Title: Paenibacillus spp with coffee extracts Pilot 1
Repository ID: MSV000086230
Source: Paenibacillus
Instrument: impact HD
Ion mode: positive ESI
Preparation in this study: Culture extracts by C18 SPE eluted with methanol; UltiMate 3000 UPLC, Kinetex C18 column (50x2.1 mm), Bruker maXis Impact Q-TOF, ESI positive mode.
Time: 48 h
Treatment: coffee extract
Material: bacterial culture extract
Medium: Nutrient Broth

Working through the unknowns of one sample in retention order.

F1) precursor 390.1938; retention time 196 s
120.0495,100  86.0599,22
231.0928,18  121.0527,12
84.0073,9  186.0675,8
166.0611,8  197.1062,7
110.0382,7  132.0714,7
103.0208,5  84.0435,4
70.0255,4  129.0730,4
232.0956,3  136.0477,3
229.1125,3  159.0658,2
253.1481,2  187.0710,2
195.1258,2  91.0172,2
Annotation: By mass alone: 86.0599 C4H8NO+, 84.0073 C3H2NO2+.

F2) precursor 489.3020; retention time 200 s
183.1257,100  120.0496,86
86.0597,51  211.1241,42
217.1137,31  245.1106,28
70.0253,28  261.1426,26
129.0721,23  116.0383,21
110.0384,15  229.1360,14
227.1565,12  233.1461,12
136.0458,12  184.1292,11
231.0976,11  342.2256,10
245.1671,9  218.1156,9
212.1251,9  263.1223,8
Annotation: By mass alone: 86.0597 C4H8NO+.

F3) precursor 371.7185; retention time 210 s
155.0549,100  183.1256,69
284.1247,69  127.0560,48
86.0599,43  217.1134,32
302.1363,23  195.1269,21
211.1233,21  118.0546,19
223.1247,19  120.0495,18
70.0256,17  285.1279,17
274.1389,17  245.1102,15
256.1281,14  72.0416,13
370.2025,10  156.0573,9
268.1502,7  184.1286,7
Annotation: By mass alone: 86.0599 C4H8NO+.

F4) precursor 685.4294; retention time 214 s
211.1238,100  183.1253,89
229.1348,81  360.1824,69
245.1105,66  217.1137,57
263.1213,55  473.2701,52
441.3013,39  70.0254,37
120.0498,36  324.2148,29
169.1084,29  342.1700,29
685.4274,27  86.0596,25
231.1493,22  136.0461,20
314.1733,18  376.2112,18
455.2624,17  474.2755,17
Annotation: By mass alone: 169.1084 C7H13N4O+, 86.0596 C4H8NO+.

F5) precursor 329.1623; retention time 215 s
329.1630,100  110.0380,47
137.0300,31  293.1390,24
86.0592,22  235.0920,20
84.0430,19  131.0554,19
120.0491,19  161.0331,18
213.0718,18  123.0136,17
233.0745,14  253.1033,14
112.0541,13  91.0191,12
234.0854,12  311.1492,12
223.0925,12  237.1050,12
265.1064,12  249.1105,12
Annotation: No confident match or formula.

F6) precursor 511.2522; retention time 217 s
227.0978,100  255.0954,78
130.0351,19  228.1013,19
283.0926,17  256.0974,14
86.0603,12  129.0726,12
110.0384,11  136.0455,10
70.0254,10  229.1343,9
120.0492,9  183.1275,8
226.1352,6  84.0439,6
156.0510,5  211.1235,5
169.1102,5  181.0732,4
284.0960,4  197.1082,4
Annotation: By mass alone: 86.0603 C4H8NO+, 84.0439 C4H6NO+.

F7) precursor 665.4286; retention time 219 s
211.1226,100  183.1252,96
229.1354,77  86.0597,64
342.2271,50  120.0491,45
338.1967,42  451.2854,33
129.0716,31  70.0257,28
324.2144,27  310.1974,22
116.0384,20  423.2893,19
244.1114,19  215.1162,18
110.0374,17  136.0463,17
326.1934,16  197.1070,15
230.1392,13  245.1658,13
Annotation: By mass alone: 86.0597 C4H8NO+.

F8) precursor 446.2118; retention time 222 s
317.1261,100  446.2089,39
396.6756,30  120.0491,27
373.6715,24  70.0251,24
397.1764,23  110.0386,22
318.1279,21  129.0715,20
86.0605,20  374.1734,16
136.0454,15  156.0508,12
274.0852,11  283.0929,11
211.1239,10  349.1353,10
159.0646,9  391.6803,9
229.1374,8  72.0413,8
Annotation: By mass alone: 86.0605 C4H8NO+.

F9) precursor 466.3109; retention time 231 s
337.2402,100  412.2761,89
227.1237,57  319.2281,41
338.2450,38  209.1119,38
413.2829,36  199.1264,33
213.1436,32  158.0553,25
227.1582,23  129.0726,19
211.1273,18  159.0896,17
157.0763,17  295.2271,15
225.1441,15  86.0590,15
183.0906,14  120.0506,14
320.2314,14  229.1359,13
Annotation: By mass alone: 157.0763 C10H9N2+.

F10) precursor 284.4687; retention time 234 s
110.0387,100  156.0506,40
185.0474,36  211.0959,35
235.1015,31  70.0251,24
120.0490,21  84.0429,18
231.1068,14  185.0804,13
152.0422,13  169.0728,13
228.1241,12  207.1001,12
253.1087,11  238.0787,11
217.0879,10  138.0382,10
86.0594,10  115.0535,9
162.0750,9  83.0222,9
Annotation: No annotation.

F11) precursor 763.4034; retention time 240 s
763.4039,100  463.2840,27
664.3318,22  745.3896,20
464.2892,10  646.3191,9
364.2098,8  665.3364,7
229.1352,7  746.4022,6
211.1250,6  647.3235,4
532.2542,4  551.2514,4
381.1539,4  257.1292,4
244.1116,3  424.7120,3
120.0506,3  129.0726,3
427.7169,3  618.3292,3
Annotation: Precursor loses H2O to 745.3896.

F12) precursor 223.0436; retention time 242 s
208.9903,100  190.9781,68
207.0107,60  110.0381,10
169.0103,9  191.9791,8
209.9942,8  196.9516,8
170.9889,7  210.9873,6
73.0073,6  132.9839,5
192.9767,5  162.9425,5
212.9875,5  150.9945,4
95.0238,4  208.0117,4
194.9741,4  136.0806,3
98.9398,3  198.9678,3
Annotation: Reads as inorganic or metal-containing ion. A better scan would help confirm this. Confidence 0.78.

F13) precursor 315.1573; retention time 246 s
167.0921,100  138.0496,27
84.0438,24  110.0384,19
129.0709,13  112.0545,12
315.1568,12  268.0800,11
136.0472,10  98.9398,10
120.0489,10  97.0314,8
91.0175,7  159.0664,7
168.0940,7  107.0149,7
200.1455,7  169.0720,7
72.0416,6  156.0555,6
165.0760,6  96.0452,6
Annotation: By mass alone: 156.0555 C9H6N3+, 96.0452 C5H6NO+, 84.0438 C4H6NO+. Commonly read as 84.0438 (glutamate or glutamine fragment), though other structures fit.

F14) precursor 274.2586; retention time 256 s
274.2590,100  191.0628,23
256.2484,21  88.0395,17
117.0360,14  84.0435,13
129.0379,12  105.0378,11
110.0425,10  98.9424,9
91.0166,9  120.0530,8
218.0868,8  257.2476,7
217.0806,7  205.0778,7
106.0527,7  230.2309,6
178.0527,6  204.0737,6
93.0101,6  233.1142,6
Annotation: Precursor loses H2O to 256.2484.

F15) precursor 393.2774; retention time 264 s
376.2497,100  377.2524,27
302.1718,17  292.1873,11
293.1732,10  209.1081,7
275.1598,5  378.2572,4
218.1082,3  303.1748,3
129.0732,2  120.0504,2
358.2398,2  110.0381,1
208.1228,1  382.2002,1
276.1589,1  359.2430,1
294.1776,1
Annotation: Precursor loses NH3 to 376.2497. Tentative formulas, best first: C19H41N2O4S+, score 0.25.
